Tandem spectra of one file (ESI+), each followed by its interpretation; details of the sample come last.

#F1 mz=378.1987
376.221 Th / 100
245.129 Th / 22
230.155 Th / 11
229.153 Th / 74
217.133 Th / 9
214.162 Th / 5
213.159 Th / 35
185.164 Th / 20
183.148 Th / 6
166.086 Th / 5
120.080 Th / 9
Ion formula probably C19H28N3O5+. The call may need more than this one scan. Estimated probability 0.68. Observed at 2.8 min.
Possible structures for C19H27N3O5 [M+H]+ (probability): Tyr-Pro-Val, CC(C)C(NC(=O)C1CCCN1C(=O)C(N)Cc1ccc(O)cc1)C(=O)O (46%); other (54%)

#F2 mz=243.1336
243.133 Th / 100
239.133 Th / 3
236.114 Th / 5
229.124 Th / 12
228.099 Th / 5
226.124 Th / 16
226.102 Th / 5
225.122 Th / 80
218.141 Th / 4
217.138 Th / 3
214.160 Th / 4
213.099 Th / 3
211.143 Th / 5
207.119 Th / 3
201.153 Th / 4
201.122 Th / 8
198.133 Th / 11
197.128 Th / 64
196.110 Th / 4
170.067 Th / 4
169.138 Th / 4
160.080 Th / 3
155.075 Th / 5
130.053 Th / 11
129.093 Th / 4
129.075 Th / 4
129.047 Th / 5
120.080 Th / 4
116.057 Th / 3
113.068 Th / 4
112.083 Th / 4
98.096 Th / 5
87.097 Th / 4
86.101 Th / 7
Precursor loses H2O to 225.122, CH2O2 to 197.128. Likely formula C11H18N2O4 ([M+H]+, ion C11H19N2O4+). Estimated probability 0.77. Observed at 2.1 min.

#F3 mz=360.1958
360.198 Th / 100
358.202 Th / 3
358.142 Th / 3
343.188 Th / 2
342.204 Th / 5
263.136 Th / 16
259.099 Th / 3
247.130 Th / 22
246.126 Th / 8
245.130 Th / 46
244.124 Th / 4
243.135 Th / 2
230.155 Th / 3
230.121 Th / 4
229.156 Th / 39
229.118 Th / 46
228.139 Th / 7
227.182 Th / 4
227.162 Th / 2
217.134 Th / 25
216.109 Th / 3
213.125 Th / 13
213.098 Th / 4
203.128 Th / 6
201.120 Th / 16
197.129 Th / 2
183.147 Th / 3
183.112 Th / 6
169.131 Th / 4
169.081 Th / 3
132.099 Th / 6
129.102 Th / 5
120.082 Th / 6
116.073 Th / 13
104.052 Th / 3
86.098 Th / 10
Fragment formulas: 263.136 C14H19N2O3+, 247.130 C15H19O3+, 229.156 C11H21N2O3+, 229.118 C10H17N2O4+. Ion formula probably C16H30N3O4S+. Estimated probability 0.72. Observed at 2.5 min.
Possible structures for C16H29N3O4S [M+H]+ (probability): Met-Leu-Pro, CSCCC(N)C(=O)NC(CC(C)C)C(=O)N1CCCC1C(=O)O (10%); Met-Ile-Pro, CCC(C)C(NC(=O)C(N)CCSC)C(=O)N1CCCC1C(=O)O (10%); other (80%)

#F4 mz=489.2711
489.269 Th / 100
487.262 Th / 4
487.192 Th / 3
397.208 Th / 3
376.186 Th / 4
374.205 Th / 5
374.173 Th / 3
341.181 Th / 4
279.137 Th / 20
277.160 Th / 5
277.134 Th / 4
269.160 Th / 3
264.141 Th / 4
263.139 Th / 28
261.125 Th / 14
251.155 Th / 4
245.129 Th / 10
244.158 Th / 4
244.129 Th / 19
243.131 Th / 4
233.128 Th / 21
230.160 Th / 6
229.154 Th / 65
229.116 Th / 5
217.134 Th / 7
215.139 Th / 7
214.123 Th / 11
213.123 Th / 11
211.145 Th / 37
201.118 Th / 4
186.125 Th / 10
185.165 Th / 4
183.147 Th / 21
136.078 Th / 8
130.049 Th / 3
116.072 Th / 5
Tentatively CC(C)CC(N)C(=O)N1CCCC1C(=O)NC(Cc1ccc(O)cc1)C(=O)N1CCCC1C(=O)O or a related isomer (C25H36N4O6, [M+H]+). Likely class: Polypeptides. Estimated probability 0.52. Observed at 2.6 min.
Possible structures for C25H36N4O6 [M+H]+ (probability): CC(C)CC(N)C(=O)N1CCCC1C(=O)NC(Cc1ccc(O)cc1)C(=O)N1CCCC1C(=O)O (13%); CCC(C)C(N)C(=O)N1CCCC1C(=O)NC(Cc1ccc(O)cc1)C(=O)N1CCCC1C(=O)O (in silico) (5%); other (82%)

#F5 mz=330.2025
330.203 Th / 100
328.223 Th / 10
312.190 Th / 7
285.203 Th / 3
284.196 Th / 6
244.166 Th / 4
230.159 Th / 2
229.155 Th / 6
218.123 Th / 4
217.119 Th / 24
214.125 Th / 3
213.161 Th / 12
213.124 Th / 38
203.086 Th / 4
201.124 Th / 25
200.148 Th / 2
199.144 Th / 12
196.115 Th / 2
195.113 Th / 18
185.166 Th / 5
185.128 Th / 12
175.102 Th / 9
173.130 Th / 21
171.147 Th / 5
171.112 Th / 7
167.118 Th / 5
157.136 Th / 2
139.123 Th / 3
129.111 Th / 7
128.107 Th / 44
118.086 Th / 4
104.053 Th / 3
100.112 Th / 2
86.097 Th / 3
Precursor loses H2O to 312.190, CH2O2 to 284.196. Peaks explained: 213.124 C10H17N2O3+, 201.124 C9H17N2O3+, 128.107 C7H14NO+. Ion formula probably C15H28N3O5+. Estimated probability 0.62. Observed at 2.4 min.

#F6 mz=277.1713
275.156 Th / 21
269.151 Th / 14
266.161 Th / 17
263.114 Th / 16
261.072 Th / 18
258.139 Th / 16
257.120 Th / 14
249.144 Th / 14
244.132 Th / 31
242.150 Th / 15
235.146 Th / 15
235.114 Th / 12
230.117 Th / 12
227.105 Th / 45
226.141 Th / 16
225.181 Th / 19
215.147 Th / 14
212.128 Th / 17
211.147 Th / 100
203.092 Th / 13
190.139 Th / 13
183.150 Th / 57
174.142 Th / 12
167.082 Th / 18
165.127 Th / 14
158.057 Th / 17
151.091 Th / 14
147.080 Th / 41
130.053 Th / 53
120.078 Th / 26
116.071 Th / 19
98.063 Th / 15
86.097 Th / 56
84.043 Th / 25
Low-mass fragments fit 116.071 C5H10NO2+, 86.097 C5H12N+. Often a marker: 86.097 (leucine or isoleucine immonium); isomers are possible. Observed at 2.4 min.

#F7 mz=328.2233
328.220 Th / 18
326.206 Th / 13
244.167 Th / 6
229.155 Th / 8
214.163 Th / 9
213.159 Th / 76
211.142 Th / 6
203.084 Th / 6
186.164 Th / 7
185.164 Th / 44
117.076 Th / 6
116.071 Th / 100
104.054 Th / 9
Tentatively Ile-Val-Pro, CCC(C)C(N)C(=O)NC(C(=O)N1CCCC1C(=O)O)C(C)C or a related isomer (C16H29N3O4, [M+H]+). Likely class: Carboxylic acids and derivatives. Estimated probability 0.52. Observed at 2.0 min.
Possible structures for C16H29N3O4 [M+H]+ (probability): Val-Leu-Pro, CC(C)CC(NC(=O)C(N)C(C)C)C(=O)N1CCCC1C(=O)O (29%); Val-Ile-Pro, CCC(C)C(NC(=O)C(N)C(C)C)C(=O)N1CCCC1C(=O)O (14%); Ile-Val-Pro, CCC(C)C(N)C(=O)NC(C(=O)N1CCCC1C(=O)O)C(C)C (6%); Leu-Val-Pro, CC(C)CC(N)C(=O)NC(C(=O)N1CCCC1C(=O)O)C(C)C (5%); other (46%)

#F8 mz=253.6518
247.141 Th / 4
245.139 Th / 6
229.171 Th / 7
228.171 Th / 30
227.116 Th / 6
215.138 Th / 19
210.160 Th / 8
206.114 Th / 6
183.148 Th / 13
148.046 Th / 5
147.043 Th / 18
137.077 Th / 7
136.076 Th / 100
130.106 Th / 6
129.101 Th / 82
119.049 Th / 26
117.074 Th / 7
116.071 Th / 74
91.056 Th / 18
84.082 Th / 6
Unassigned. Observed at 2.1 min.

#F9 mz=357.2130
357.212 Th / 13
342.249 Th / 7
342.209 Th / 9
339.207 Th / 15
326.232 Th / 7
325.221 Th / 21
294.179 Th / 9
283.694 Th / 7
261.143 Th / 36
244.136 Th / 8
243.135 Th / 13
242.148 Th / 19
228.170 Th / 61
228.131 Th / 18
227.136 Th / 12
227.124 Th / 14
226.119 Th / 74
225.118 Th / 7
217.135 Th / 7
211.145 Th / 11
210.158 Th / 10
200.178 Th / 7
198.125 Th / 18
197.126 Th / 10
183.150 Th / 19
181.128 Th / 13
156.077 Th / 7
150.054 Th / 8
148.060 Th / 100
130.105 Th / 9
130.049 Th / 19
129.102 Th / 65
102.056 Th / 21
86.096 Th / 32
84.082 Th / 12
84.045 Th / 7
Precursor loses C5H7NO3 to 228.170. Likely formula C16H28N4O5 ([M+H]+, ion C16H29N4O5+). Estimated probability 0.83. Observed at 2.2 min.

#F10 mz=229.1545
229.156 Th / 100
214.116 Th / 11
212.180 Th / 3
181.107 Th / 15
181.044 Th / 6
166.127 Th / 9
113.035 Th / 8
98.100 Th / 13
Composition C11H21N2O3+; not identified further. This scan alone may not settle the call. Observed at 2.7 min.

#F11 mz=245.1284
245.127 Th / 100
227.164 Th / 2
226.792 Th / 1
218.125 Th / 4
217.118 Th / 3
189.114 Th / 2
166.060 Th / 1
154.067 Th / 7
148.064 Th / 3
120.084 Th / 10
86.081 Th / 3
Precursor loses C3H9NO2 to 154.067. Composition C14H17N2O2+; not identified further. This scan alone may not settle the call. Observed at 2.9 min.

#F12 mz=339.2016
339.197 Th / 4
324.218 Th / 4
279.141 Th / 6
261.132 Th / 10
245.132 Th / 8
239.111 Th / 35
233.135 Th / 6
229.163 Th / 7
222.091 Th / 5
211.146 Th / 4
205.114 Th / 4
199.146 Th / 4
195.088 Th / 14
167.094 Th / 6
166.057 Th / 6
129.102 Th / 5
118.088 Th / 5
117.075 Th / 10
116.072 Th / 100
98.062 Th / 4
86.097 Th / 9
Ion formula probably C16H27N4O4+. Estimated probability 0.77. Observed at 2.8 min.

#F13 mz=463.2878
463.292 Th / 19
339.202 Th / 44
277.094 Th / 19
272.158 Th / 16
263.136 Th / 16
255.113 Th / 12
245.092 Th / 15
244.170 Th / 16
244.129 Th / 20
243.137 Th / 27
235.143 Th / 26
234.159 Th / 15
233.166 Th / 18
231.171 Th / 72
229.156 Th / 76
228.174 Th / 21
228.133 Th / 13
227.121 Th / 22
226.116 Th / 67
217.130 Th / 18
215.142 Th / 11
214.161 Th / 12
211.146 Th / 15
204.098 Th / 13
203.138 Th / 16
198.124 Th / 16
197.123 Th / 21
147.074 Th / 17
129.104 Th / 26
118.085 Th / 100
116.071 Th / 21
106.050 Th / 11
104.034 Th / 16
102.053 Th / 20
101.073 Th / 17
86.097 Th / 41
Ion formula probably C22H40N4NaO5+. Another ion of the same compound would help confirm this. Estimated probability 0.61. Observed at 3.0 min.

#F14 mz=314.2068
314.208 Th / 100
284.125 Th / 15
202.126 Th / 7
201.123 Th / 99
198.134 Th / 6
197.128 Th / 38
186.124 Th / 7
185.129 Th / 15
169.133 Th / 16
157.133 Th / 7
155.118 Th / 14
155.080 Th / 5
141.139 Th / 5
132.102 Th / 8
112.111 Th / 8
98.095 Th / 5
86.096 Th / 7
Composition C15H28N3O4+; not identified further. Likely class: Carboxylic acids and derivatives. This scan alone may not settle the call. Estimated probability 0.97. Observed at 2.5 min.

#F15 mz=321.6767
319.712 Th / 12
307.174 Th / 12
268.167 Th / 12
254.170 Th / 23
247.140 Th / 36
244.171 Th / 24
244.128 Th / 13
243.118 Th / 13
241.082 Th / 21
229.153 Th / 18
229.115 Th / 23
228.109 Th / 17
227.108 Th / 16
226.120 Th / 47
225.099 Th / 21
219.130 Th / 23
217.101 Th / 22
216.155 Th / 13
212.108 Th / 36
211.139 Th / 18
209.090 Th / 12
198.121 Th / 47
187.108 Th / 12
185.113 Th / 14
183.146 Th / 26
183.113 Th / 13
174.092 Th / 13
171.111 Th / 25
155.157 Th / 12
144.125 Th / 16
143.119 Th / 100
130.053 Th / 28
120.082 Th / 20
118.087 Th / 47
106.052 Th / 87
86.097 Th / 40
Low-mass fragments fit 118.087 C5H12NO2+, 86.097 C5H12N+. Often a marker: 86.097 (leucine or isoleucine immonium); isomers are possible. Observed at 2.5 min.

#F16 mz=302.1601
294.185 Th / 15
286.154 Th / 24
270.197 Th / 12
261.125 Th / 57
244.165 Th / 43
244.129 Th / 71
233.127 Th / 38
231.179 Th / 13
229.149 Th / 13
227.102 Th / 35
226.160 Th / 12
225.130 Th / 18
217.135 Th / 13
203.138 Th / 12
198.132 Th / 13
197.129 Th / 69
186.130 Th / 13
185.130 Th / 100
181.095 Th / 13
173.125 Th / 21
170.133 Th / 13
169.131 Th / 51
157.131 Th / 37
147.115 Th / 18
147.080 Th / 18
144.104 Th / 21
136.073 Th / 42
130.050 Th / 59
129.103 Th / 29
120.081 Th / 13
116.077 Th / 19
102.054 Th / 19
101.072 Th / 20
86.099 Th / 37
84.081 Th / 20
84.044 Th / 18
Low-mass fragments fit 102.054 C4H8NO2+, 101.072 C4H9N2O+, 84.081 C5H10N+. Often a marker: 84.081 (lysine or pipecolate immonium); isomers are possible. Candidate ion formulas, none certain: C15H20N5O2+ (score 0.10, explains 69%). Observed at 2.2 min.

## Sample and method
Organism or sample type: Staphylococcus haemolyticus
Acquired on: maXis
Sample metadata: extract: methanol; material: bacterial culture supernatant extract; medium: Tryptic Soy Broth; setting: healthy human skin isolate
Project: Staphylococcus healthy skin isolates
Repository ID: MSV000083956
